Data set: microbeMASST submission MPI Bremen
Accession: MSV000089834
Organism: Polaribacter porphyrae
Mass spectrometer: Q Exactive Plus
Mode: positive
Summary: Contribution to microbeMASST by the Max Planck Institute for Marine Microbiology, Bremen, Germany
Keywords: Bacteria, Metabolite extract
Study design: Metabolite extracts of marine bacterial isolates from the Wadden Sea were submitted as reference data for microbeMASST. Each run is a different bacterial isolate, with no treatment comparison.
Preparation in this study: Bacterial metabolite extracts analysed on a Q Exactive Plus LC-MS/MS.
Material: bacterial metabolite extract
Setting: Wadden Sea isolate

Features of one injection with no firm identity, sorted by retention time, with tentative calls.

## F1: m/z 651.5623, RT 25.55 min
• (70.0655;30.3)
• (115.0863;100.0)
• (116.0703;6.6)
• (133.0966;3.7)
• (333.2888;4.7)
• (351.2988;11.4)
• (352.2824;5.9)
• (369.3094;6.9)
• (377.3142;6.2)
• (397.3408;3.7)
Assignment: Tentatively CCCCCCCCC=CCCCCCCCCCCCC(=O)OC(CCCCC)CCCCCC(=O)NC(CCCN)C(=O)O or a related isomer (C39H74N2O5, [M+H]+). Estimated probability 0.52.
Peaks:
70.0655 C4H8N+
115.0863 C5H11N2O+
116.0703 C5H10NO2+
333.2888 C21H37N2O+
351.2988 C21H39N2O2+
369.3094 C21H41N2O3+

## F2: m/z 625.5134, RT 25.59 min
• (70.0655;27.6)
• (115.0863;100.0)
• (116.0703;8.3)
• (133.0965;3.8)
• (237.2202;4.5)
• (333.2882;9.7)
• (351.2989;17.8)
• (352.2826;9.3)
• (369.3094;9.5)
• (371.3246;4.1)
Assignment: Likely formula C36H68N2O6 ([M+H]+, ion C36H69N2O6+). Estimated probability 0.78.
Peaks:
70.0655 C4H8N+
115.0863 C5H11N2O+
116.0703 C5H10NO2+
237.2202 C16H29O+
351.2989 C21H39N2O2+
369.3094 C21H41N2O3+

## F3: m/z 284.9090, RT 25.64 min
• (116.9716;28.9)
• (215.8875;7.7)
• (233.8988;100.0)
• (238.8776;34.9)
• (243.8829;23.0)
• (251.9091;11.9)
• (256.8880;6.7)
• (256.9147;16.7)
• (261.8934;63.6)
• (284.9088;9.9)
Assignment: Likely inorganic or metal-containing ion. Estimated probability 0.80.

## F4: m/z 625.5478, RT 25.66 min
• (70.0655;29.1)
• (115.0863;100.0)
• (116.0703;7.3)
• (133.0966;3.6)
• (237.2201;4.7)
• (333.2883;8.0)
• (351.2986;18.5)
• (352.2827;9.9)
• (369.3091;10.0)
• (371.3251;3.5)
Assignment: Tentatively CCCCCCCCCCCCCCCC(=O)OC(CCCCCCCCCCCCC)CC(=O)NC(CCCN)C(=O)O or a related isomer (C37H72N2O5, [M+H]+). Estimated probability 0.52.
Peaks:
70.0655 C4H8N+
115.0863 C5H11N2O+
116.0703 C5H10NO2+
237.2201 C16H29O+
333.2883 C21H37N2O+
Structure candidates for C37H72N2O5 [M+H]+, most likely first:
CCCCCCCCCCCCCCCC(=O)OC(CCCCCCCCCCCCC)CC(=O)NC(CCCN)C(=O)O, p=0.42
CCCCCCCCCCCCCCCC(=O)OC(CCCCCCCC)CCCCCCC(=O)NC(CCCN)C(=O)O, p=0.04
not listed, p=0.54

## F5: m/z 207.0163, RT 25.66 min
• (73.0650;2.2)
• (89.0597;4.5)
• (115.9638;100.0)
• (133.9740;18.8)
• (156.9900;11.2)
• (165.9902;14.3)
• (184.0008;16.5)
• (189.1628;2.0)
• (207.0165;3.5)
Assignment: Likely inorganic or metal-containing ion. Estimated probability 0.80.

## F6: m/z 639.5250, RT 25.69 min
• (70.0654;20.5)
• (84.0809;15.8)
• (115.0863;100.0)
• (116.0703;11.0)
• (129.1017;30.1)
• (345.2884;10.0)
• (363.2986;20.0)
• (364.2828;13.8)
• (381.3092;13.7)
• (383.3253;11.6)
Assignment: Best ion formula, uncertain: C37H71N2O6+. A better scan would help confirm this. Estimated probability 0.68.
Peaks:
70.0654 C4H8N+
84.0809 C5H10N+
115.0863 C5H11N2O+
116.0703 C5H10NO2+
129.1017 C6H13N2O+
345.2884 C22H37N2O+
364.2828 C22H38NO3+
381.3092 C22H41N2O3+
383.3253 C22H43N2O3+

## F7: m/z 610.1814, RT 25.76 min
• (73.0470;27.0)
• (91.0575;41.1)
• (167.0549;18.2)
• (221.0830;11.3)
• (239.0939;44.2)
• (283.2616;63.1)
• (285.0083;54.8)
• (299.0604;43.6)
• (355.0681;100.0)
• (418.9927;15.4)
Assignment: Likely siloxane background ion. Estimated probability 0.95.

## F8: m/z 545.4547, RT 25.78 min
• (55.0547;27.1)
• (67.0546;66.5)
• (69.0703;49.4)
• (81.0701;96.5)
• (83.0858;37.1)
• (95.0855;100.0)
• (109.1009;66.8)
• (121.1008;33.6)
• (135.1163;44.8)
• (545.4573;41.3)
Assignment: Best ion formula, uncertain: C35H61O4+. Estimated probability 0.70.
Peaks:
55.0547 C4H7+
67.0546 C5H7+
69.0703 C5H9+
81.0701 C6H9+
83.0858 C6H11+
95.0855 C7H11+
109.1009 C8H13+
121.1008 C9H13+
135.1163 C10H15+
545.4573 precursor
